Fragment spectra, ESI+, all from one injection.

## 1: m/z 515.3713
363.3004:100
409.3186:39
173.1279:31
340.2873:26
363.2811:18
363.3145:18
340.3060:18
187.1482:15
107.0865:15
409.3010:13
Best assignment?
Tentative composition C32H51O5+. Some main peaks are unassigned, so the spectrum may be mixed. RT 554 s.

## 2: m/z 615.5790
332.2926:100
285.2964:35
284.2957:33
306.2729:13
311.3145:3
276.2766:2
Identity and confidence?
Likely formula C38H76N2O2 ([M+Na]+, ion C38H76N2NaO2+). Another ion of the same compound would help confirm this. RT 560 s.
Peaks:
- 332.2926 C20H39NNaO+
- 284.2957 C18H38NO+

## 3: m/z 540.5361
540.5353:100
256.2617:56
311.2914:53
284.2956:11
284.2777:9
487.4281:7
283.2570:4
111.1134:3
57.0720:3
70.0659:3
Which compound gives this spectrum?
Tentative composition C34H70NO3+. The call may need more than this one scan. RT 555 s.

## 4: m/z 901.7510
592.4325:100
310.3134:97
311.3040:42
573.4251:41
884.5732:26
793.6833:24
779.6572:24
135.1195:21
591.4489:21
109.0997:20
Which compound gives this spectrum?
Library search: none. No confident formula. RT 563 s.

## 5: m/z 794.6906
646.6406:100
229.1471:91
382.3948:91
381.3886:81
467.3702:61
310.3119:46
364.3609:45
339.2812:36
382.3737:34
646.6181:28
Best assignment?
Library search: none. No confident formula. RT 560 s.

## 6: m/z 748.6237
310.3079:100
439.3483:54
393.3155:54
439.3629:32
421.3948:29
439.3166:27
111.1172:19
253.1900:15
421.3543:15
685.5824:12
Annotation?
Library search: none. No confident formula. By mass alone: 111.1172 C8H15+. RT 563 s.

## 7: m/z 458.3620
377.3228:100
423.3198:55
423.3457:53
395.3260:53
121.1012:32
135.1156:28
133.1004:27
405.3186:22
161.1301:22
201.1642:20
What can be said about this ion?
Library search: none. No confident formula. By mass alone: 121.1012 C9H13+. RT 551 s.

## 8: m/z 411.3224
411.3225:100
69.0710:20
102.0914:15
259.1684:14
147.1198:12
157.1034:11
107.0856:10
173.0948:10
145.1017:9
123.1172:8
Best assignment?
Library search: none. No confident formula. By mass alone: 145.1017 C11H13+, 123.1172 C9H15+, 107.0856 C8H11+, 69.0710 C5H9+. RT 558 s.

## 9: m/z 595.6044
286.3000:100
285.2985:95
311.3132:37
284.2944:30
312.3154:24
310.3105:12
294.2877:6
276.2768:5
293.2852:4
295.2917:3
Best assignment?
Tentative composition C38H77N2O2+. The selected precursor is its M+2 isotope peak. RT 561 s.

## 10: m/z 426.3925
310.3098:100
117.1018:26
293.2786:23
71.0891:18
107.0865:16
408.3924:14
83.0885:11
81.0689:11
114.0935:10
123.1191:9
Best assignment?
Tentative composition C26H52NO3+. A better scan would help confirm this. RT 562 s.
Peaks:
- 310.3098 C20H40NO+
- 107.0865 C8H11+
- 81.0689 C6H9+

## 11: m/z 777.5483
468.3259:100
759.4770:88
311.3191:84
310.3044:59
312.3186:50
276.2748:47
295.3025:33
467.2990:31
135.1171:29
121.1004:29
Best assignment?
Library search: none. No confident formula. By mass alone: 135.1171 C10H15+. RT 561 s.

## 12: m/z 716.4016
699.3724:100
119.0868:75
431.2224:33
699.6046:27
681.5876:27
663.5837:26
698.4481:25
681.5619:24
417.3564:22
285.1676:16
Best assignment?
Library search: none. Candidate ion formulas, none certain: C46H52F2N3O2+, score 0.22. Mass differences fit NH3 to 699.3724. RT 555 s.

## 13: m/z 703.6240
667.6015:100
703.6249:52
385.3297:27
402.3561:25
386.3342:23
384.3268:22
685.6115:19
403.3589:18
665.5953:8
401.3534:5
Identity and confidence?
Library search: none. No confident formula. Mass differences fit H2O to 685.6115, 2 H2O to 667.6015. RT 552 s.

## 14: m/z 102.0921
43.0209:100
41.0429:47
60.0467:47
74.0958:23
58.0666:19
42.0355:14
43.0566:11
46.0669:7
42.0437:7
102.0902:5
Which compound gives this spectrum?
Tentative composition C5H12NO+. May be an in-source fragment. Some main peaks are unassigned, so the spectrum may be mixed. RT 551 s.

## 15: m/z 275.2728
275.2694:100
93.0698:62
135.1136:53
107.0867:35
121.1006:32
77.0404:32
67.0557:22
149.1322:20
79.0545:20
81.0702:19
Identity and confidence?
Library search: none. No confident formula. By mass alone: 149.1322 C11H17+, 107.0867 C8H11+, 93.0698 C7H9+, 81.0702 C6H9+, 79.0545 C6H7+. RT 563 s.

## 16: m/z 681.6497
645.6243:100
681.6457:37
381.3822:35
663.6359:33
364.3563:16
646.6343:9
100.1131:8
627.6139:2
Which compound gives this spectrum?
Likely formula C42H84N2O4 ([M+H]+, ion C42H85N2O4+). RT 554 s.

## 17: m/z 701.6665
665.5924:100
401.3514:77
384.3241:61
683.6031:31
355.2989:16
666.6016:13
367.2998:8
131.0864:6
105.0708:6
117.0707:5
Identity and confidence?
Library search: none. No confident formula. By mass alone: 131.0864 C10H11+, 105.0708 C8H9+. RT 554 s.

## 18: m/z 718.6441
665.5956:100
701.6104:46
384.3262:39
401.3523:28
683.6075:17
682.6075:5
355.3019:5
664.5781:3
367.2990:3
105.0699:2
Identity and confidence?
Likely formula C44H80N2O4 ([M+NH4]+, ion C44H84N3O4+). RT 550 s.
Peaks:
- 683.6075 C44H79N2O3+ (H2O + NH3 lost)
- 665.5956 C44H77N2O2+ (2 H2O + NH3 lost)
- 401.3523 C26H45N2O+
- 384.3262 C26H42NO+
- 355.3019 C25H39O+
Structure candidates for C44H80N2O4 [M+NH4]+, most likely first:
- CCCCCCC(O)CCCCCCCCCCC(=O)NCc1cccc(CNC(=O)CCCCCCCCCCC(O)CCCCCC)c1, p=0.30
- CCCCCCC(O)CCCCCCCCCCC(=O)NCc1ccc(CNC(=O)CCCCCCCCCCC(O)CCCCCC)cc1, p=0.08
- other, p=0.62

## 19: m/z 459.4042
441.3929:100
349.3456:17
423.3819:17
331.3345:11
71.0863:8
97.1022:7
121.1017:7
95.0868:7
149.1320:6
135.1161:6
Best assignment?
Likely the lipid MG 24:0;O (C27H54O5, [M+H]+). RT 550 s.
Peaks:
- 441.3929 C27H53O4+ (H2O lost)
- 423.3819 C27H51O3+ (2 H2O lost)
- 349.3456 C24H45O+
- 331.3345 C24H43+
- 149.1320 C11H17+
- 135.1161 C10H15+
- 121.1017 C9H13+
- 97.1022 C7H13+
- 71.0863 C5H11+

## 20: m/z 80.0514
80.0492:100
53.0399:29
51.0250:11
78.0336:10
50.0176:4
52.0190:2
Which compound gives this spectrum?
The ion is C5H6N+. RT 551 s.

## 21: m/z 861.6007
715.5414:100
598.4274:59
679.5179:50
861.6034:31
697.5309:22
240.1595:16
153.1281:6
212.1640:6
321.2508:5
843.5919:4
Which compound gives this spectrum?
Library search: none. No confident formula. Mass differences fit C6H10O4 to 715.5414. By mass alone: 153.1281 C10H17O+. RT 555 s.

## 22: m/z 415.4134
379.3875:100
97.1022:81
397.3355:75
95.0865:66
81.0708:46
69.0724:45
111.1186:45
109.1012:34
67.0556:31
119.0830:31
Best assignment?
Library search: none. No confident formula. By mass alone: 109.1012 C8H13+, 97.1022 C7H13+, 95.0865 C7H11+, 81.0708 C6H9+. RT 558 s.

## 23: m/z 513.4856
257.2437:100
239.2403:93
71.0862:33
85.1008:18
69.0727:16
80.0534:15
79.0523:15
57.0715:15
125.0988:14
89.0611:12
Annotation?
The ion is C32H65O4+. A better scan would help confirm this. Some main peaks are unassigned, so the spectrum may be mixed. RT 558 s.

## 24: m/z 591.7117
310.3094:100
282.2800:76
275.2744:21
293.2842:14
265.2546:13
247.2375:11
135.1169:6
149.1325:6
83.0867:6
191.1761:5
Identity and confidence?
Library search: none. No confident formula. By mass alone: 149.1325 C11H17+, 135.1169 C10H15+, 83.0867 C6H11+. RT 560 s.

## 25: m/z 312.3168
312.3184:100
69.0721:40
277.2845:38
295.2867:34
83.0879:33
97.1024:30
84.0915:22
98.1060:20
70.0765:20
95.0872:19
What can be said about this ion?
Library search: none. No confident formula. By mass alone: 97.1024 C7H13+. RT 559 s.

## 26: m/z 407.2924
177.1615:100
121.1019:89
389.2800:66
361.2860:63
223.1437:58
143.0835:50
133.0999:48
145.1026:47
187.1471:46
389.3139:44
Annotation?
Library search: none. No confident formula. Mass differences fit CH2O2 to 361.2860. By mass alone: 121.1019 C9H13+. RT 556 s.

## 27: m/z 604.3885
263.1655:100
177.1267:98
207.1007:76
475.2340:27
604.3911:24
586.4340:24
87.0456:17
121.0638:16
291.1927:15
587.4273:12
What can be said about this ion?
[M+NH4]+ of C34H50O8; best candidate, uncertain: Cc1cc(CCC(=O)OCCOCCOCCOC(=O)CCc2cc(C)c(O)c(C(C)(C)C)c2)cc(C(C)(C)C)c1O. RT 557 s.
Peaks:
- 604.3911 C34H54NO8+ (precursor)
- 475.2340 C26H35O8+
- 263.1655 C16H23O3+
- 207.1007 C12H15O3+
- 177.1267 C12H17O+
- 121.0638 C8H9O+
Structure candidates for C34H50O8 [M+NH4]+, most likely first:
- Cc1cc(CCC(=O)OCCOCCOCCOC(=O)CCc2cc(C)c(O)c(C(C)(C)C)c2)cc(C(C)(C)C)c1O, p=0.53
- Cc1cc(O)c(C(C)(C)C)cc1CCC(=O)OCCOCCOCCOC(=O)CCc1cc(C(C)(C)C)c(O)cc1C, p=0.05
- other, p=0.42

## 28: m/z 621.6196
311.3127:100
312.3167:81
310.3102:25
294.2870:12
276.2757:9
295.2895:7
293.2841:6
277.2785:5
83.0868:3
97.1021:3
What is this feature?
Tentative composition C40H79N2O2+. The selected precursor is its M+2 isotope peak. RT 561 s.

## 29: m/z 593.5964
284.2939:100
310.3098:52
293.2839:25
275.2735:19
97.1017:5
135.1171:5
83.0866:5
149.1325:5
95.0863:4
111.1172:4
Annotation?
Tentative composition C38H77N2O2+. RT 558 s.
Peaks:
- 310.3098 C20H40NO+
- 293.2839 C20H37O+
- 284.2939 C18H38NO+
- 275.2735 C20H35+
- 149.1325 C11H17+
- 135.1171 C10H15+
- 97.1017 C7H13+
- 95.0863 C7H11+
- 83.0866 C6H11+

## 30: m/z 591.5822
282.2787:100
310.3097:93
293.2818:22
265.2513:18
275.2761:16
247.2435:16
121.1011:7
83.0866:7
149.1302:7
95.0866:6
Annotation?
Tentative composition C38H75N2O2+. RT 563 s.
Peaks:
- 310.3097 C20H40NO+
- 282.2787 C18H36NO+
- 265.2513 C18H33O+
- 247.2435 C18H31+
- 121.1011 C9H13+
- 95.0866 C7H11+
- 83.0866 C6H11+

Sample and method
Source given for the study: unidentified soil organisms
Acquired on: TripleTOF 5600
Material: soil
Method: positive mode, TripleTOF 5600
Data set: Nitrogen deposition soil samples
